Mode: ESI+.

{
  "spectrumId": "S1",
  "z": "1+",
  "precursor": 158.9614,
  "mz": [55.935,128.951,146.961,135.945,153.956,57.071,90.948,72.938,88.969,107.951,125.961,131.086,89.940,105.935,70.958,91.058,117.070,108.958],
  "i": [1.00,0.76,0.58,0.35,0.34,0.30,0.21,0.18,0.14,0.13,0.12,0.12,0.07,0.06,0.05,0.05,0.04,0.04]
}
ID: Reads as inorganic or metal-containing ion. Elutes at 37 s.

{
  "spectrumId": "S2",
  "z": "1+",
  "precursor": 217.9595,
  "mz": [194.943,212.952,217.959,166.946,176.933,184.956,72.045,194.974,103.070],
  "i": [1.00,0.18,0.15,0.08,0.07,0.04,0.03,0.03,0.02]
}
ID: Reads as inorganic or metal-containing ion. Elutes at 37 s.

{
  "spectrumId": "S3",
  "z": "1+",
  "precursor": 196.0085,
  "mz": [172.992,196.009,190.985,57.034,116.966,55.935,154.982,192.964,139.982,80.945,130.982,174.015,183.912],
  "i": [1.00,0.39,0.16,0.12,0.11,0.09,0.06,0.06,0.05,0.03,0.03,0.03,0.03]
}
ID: Reads as inorganic or metal-containing ion. Elutes at 38 s.

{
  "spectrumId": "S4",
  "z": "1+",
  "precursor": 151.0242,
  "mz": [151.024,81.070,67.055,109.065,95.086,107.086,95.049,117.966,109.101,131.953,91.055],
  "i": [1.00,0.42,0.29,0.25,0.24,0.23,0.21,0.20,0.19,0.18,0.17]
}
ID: Ion formula probably C4H7O6+. May be an in-source fragment. Much of the strong signal is not assigned to this ion. Elutes at 40 s.

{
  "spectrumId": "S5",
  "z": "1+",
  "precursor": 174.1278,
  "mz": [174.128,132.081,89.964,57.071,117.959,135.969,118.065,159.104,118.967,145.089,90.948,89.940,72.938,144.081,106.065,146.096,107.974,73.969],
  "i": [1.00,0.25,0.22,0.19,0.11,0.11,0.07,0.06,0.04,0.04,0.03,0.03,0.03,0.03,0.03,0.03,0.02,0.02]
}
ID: [M+H]+ of C12H15N; best candidate, uncertain: 2,2,4-Trimethyl-1,2-dihydroquinoline, CC1=CC(C)(C)Nc2ccccc21. Elutes at 41 s.
Candidates for C12H15N [M+H]+, with the chance of each: 2,2,4-Trimethyl-1,2-dihydroquinoline, CC1=CC(C)(C)Nc2ccccc21, p=0.65; 3-tert-butyl-1H-indole, CC(C)(C)c1c[nH]c2ccccc12, p=0.06; 2-tert-butyl-3H-indole, CC(C)(C)C1=Nc2ccccc2C1, p=0.04; none of these, p=0.25
Peaks: m/z 174.128 C12H16N+ precursor; m/z 159.104 C11H13N+•; m/z 146.096 C10H12N+ (C2H4 lost); m/z 145.089 C10H11N+•; m/z 144.081 C10H10N+ (C2H6 lost); m/z 132.081 C9H10N+ (C3H6 lost); m/z 118.065 C8H8N+ (C4H8 lost); m/z 106.065 C7H8N+ (C5H8 lost); m/z 57.071 C4H9+ (C8H7N lost)

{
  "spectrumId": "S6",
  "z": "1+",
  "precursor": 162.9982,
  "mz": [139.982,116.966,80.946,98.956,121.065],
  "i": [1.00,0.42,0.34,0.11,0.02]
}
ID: Reads as inorganic or metal-containing ion. Elutes at 42 s.

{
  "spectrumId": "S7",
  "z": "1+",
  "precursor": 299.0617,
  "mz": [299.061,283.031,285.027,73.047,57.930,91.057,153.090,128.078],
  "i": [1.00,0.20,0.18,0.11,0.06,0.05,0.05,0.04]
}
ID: Reads as metal adduct ion. Elutes at 42 s.

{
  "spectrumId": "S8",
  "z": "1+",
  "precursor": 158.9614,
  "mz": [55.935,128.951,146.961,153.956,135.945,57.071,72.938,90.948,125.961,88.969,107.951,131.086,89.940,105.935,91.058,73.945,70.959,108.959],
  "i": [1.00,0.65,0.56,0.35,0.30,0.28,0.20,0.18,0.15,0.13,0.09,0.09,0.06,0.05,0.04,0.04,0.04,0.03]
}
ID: Reads as inorganic or metal-containing ion. Elutes at 43 s.

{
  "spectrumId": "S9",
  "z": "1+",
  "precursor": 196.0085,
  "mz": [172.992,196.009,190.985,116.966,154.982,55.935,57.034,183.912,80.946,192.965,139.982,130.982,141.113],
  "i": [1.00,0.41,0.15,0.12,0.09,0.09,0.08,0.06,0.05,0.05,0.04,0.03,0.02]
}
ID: Reads as inorganic or metal-containing ion. Elutes at 44 s.

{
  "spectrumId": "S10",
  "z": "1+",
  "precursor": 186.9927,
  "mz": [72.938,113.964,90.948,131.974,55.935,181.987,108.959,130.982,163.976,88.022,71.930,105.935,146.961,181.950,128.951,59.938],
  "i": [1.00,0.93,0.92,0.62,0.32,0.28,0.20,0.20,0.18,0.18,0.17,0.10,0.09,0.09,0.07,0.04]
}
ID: Reads as inorganic or metal-containing ion. Elutes at 44 s.

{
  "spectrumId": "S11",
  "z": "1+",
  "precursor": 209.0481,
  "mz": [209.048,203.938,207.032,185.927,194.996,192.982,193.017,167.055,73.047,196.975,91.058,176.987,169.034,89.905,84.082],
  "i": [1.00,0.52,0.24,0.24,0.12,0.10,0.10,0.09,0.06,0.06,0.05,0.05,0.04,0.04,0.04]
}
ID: Reads as inorganic or metal-containing ion. This scan alone may not settle the call. Elutes at 46 s.

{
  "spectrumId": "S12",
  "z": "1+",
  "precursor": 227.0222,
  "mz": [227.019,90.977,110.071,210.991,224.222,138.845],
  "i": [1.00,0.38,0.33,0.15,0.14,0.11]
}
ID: Reads as inorganic or metal-containing ion. This scan alone may not settle the call. Elutes at 47 s.

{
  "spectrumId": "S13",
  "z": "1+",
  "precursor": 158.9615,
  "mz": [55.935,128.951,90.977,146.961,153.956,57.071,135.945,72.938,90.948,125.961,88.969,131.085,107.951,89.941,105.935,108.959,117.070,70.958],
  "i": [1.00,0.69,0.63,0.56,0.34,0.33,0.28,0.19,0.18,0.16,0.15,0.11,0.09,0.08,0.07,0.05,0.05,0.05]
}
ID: Reads as inorganic or metal-containing ion. Elutes at 48 s.

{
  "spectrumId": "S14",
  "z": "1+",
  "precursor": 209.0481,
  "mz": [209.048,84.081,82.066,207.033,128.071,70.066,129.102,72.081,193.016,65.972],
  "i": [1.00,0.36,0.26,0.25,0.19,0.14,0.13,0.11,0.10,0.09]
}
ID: Reads as siloxane background ion. This scan alone may not settle the call. Elutes at 51 s.

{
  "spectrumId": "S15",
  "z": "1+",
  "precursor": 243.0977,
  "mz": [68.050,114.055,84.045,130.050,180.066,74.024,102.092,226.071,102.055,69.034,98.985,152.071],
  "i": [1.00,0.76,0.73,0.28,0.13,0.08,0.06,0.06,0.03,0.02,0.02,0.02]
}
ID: [M+H]+ of C10H14N2O5, probably C#CCC(NC(=O)CCC(N)C(=O)O)C(=O)O. Class: Carboxylic acids and derivatives. Elutes at 57 s.
Candidates for C10H14N2O5 [M+H]+, with the chance of each: C#CCC(NC(=O)CCC(N)C(=O)O)C(=O)O, p=0.73; none of these, p=0.27
Peaks: m/z 226.071 C10H12NO5+ (NH3 lost); m/z 180.066 C9H10NO3+ (CH5NO2 lost); m/z 130.050 C5H8NO3+ from *C(=O)CCC(N)C(=O)O; m/z 114.055 C5H8NO2+ from *NC(CC#C)C(=O)O; m/z 102.092 C5H12NO+ (C5H3NO4 lost); m/z 84.045 C4H6NO+ (C6H9NO4 lost); m/z 74.024 C2H4NO2+ (C8H11NO3 lost); m/z 68.050 C4H6N+ (C6H9NO5 lost)

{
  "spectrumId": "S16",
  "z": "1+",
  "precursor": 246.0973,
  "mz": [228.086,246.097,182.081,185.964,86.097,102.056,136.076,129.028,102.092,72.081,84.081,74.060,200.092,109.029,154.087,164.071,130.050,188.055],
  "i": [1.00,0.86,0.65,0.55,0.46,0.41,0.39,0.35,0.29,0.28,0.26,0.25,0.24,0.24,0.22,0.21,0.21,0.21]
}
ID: Ion formula C10H16NO6+; adduct and structure open. Elutes at 60 s.
Peaks: m/z 246.097 C10H16NO6+ precursor; m/z 200.092 C9H14NO4+ (CH2O2 lost); m/z 188.055 C7H10NO5+ (C3H6O lost); m/z 182.081 C9H12NO3+ (CH2O2 + H2O lost); m/z 164.071 C9H10NO2+ (CH6O4 lost); m/z 154.087 C8H12NO2+ (C2H4O4 lost); m/z 136.076 C8H10NO+ (C2H6O5 lost); m/z 130.050 C5H8NO3+ (C5H8O3 lost); m/z 109.029 C6H5O2+ (C4H11NO4 lost); m/z 102.092 C5H12NO+ (C5H4O5 lost); m/z 102.056 C4H8NO2+ (C6H8O4 lost); m/z 86.097 C5H12N+ (C5H4O6 lost); m/z 84.081 C5H10N+ (C5H6O6 lost); m/z 74.060 C3H8NO+ (C7H8O5 lost); m/z 72.081 C4H10N+ (C6H6O6 lost)

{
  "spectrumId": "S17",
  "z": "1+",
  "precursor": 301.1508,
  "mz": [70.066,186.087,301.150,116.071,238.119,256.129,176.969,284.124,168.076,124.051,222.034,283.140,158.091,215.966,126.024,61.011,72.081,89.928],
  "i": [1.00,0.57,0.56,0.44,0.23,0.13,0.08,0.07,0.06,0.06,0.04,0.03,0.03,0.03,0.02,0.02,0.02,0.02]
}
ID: C12H21N4O5+; most likely C12H20N4O5 as [M+H]+. No structure assigned. Class: Carboxylic acids and derivatives. Elutes at 62 s.
Candidates for C12H20N4O5 [M+H]+, with the chance of each: NC(CCCN=C1NC(=O)C(CC=C(O)CO)N1)C(=O)O (in silico), p=0.11; none of these, p=0.89
Peaks: m/z 301.150 C12H21N4O5+ precursor; m/z 256.129 C11H18N3O4+ (CH3NO lost); m/z 238.119 C11H16N3O3+ (CH5NO2 lost); m/z 186.087 C7H12N3O3+ (C5H9NO2 lost); m/z 124.051 C5H6N3O+ (C7H15NO4 lost); m/z 116.071 C5H10NO2+ (C7H11N3O3 lost); m/z 70.066 C4H8N+

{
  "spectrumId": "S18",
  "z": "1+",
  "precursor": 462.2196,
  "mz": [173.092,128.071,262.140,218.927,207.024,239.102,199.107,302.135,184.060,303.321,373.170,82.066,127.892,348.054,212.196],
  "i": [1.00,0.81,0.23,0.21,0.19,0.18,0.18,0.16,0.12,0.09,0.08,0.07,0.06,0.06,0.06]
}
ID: [M+H]+ of C18H31N5O9; a weak lead is Ala-gamma-Glu-meso-Dap-Ala, CC(N)C(=O)NC(CCC(=O)NC(CCCC(N)C(=O)O)C(=O)NC(C)C(=O)O)C(=O)O or something close to it. Class: Carboxylic acids and derivatives. Elutes at 62 s.
Candidates for C18H31N5O9 [M+H]+, with the chance of each: Ala-gamma-Glu-meso-Dap-Ala, CC(N)C(=O)NC(CCC(=O)NC(CCCC(N)C(=O)O)C(=O)NC(C)C(=O)O)C(=O)O, p=0.63; none of these, p=0.37
Peaks: m/z 262.140 C10H20N3O5+; m/z 199.107 C7H13N5O2+•; m/z 184.060 C6H8N4O3+•; m/z 173.092 C7H13N2O3+; m/z 128.071 C6H10NO2+; m/z 82.066 C5H8N+

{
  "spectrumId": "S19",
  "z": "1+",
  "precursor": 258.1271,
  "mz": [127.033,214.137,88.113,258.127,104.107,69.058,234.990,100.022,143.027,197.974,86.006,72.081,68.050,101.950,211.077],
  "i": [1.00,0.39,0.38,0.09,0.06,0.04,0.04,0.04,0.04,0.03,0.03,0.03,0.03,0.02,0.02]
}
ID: Mass differences fit CO2 to 214.137. By mass alone: 104.107 C5H14NO+, 88.113 C5H14N+. Elutes at 63 s.

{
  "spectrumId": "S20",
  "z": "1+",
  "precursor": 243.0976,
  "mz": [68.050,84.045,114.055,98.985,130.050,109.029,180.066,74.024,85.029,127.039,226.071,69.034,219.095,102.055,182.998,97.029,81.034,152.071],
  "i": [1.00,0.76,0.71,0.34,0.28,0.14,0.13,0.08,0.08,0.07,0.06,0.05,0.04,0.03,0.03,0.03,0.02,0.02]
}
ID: [M+H]+ of C10H14N2O5, probably C#CCC(NC(=O)CCC(N)C(=O)O)C(=O)O. Class: Carboxylic acids and derivatives. Elutes at 63 s.
Candidates for C10H14N2O5 [M+H]+, with the chance of each: C#CCC(NC(=O)CCC(N)C(=O)O)C(=O)O, p=0.72; none of these, p=0.28
Peaks: m/z 226.071 C10H12NO5+ (NH3 lost); m/z 180.066 C9H10NO3+ (CH5NO2 lost); m/z 130.050 C5H8NO3+ from *C(=O)CCC(N)C(=O)O; m/z 127.039 C6H7O3+ (C4H8N2O2 lost); m/z 114.055 C5H8NO2+ from *NC(CC#C)C(=O)O; m/z 109.029 C6H5O2+ (C4H10N2O3 lost); m/z 85.029 C4H5O2+ (C6H10N2O3 lost); m/z 84.045 C4H6NO+ (C6H9NO4 lost); m/z 74.024 C2H4NO2+ (C8H11NO3 lost); m/z 69.034 C4H5O+ (C6H10N2O4 lost); m/z 68.050 C4H6N+ (C6H9NO5 lost)

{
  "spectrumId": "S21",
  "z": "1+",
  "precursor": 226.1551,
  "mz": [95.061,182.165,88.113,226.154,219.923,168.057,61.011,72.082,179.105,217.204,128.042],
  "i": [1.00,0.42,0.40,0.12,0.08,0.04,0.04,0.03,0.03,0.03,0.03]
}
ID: [M+H]+ of C11H19N3O2; best candidate, uncertain: CCCC(C)NC(Cc1cnc[nH]1)C(=O)O. Class: Carboxylic acids and derivatives. Elutes at 65 s.
Candidates for C11H19N3O2 [M+H]+, with the chance of each: CCCC(C)NC(Cc1cnc[nH]1)C(=O)O, p=0.56; 3-(1H-imidazol-5-yl)-2-(pentylamino)propanoic acid, CCCCCNC(Cc1cnc[nH]1)C(=O)O, p=0.17; none of these, p=0.27
Peaks: m/z 226.154 C11H20N3O2+ precursor; m/z 182.165 C10H20N3+ (CO2 lost); m/z 95.061 C5H7N2+ (C6H13NO2 lost); m/z 88.113 C5H14N+ (C6H6N2O2 lost)

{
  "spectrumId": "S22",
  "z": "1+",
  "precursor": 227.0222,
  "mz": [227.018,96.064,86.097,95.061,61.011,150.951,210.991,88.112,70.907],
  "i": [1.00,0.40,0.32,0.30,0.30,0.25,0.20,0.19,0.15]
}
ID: Reads as inorganic or metal-containing ion. This scan alone may not settle the call. Elutes at 66 s.

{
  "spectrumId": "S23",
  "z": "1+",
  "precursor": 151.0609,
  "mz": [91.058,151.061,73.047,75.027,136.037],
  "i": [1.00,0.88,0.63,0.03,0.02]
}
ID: Ion formula probably C6H15S2+. Elutes at 66 s.
Candidates for C6H15S2 [M]+, with the chance of each: CC[S+](CC)CCS (in silico), p=0.20; none of these, p=0.80
Peaks: m/z 151.061 C6H15S2+ precursor; m/z 91.058 C4H11S+ (C2H4S lost)

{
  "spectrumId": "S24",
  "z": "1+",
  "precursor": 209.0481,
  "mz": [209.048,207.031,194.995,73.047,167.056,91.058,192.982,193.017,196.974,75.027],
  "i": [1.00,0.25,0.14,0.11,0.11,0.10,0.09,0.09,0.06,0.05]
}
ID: Reads as siloxane background ion. Elutes at 67 s.

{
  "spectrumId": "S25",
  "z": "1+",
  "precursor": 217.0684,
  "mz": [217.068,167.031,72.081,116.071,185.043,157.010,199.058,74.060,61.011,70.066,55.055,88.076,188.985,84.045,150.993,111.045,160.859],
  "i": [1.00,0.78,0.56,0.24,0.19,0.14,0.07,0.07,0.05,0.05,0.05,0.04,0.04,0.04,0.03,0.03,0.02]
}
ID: Ion formula probably C7H14NaO6+. This spectrum alone may not be enough to confirm it. Elutes at 68 s.
Peaks: m/z 217.068 C7H14NaO6+ precursor; m/z 199.058 C7H12NaO5+ (H2O lost); m/z 185.043 C6H10NaO5+ (CH4O lost); m/z 55.055 C4H7+ (C3H7NaO6 lost)

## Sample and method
Species: Desmonostoc sp. PCC 7906
MS platform: Q Exactive HF
Study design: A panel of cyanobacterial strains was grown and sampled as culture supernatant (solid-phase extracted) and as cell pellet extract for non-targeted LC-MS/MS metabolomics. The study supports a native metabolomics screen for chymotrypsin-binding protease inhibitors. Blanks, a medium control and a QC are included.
This injection: extract: methanol-water (4:1); material: cell pellet; method: C18 reverse phase, positive ESI, Q Exactive HF
Title: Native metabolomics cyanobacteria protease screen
